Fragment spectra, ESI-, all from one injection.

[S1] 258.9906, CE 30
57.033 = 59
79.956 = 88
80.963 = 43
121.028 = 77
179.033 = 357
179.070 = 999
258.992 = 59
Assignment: C9H7O7S-; most likely C9H8O7S as [M-H]-. No structure assigned. The spectrum may be mixed. Elutes at 59 s.

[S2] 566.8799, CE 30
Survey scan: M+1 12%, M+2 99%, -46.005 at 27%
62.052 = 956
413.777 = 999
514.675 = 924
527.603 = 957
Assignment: Reads as inorganic or metal-containing ion. Elutes at 60 s.

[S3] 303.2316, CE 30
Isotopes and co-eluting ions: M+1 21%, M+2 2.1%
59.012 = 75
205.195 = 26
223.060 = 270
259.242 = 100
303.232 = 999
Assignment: Composition C20H31O2-; not identified further. Elutes at 63 s.

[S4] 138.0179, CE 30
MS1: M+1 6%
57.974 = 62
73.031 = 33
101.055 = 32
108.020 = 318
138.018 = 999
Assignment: Best ion formula, uncertain: C6H4NO3-. Elutes at 68 s.

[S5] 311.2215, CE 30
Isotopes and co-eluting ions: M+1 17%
124.111 = 26
129.093 = 22
139.112 = 102 "C9H15O-"
171.101 = 341 "C9H15O3-"
183.010 = 37
185.118 = 32 "C10H17O3-"
193.122 = 36 "C12H17O2-"
197.117 = 39 "C11H17O3-"
199.133 = 42 "C11H19O3-"
211.133 = 139 "C12H19O3-"
231.065 = 148
275.201 = 42 "C18H27O2-"
293.211 = 348 "C18H29O3-"
311.222 = 999 "C18H31O4- precursor"
Assignment: C18H31O4-; most likely C18H32O4 as [M-H]-. No structure assigned. Elutes at 70 s.
Possible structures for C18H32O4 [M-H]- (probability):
- CCCCCC1OC1CC1OC1CCCCCCCC(=O)O 0.18
- not listed 0.82

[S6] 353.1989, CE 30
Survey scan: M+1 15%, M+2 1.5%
96.958 = 171 "HO4S-"
122.974 = 7
273.075 = 24
353.199 = 999 "C16H33O6S- precursor"
Assignment: Best ion formula, uncertain: C16H33O6S-. Elutes at 70 s.
Possible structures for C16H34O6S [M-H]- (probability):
- 2-(2-dodecoxyethoxy)ethyl hydrogen sulfate, CCCCCCCCCCCCOCCOCCOS(=O)(=O)O 0.11
- not listed 0.89

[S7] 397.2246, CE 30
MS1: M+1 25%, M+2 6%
53.018 = 7
79.955 = 8
96.958 = 160 "HO4S-"
122.974 = 9 "C2H3O4S-"
214.182 = 9
339.264 = 12
376.821 = 9
397.225 = 999 "C18H37O7S- precursor"
Assignment: [M-H]- of C18H38O7S; a weak lead is 2-[2-(2-dodecoxyethoxy)ethoxy]ethyl hydrogen sulfate, CCCCCCCCCCCCOCCOCCOCCOS(=O)(=O)O or something close to it. Class: Organic sulfuric acids and derivatives. Elutes at 73 s.
Possible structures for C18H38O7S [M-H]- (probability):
- 2-[2-(2-dodecoxyethoxy)ethoxy]ethyl hydrogen sulfate, CCCCCCCCCCCCOCCOCCOCCOS(=O)(=O)O 0.58
- not listed 0.42

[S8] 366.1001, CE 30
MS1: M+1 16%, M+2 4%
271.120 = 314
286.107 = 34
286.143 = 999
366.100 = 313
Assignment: Reads as metal adduct ion. Elutes at 76 s.

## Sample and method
Acquired on: Thermo Q Exactive Plus Orbitrap
Study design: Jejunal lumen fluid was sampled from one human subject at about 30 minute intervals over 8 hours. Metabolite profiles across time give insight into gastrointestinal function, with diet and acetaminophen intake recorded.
Sample: method: HILIC, negative mode; run type: pooled QC; material: Jejunum
Project: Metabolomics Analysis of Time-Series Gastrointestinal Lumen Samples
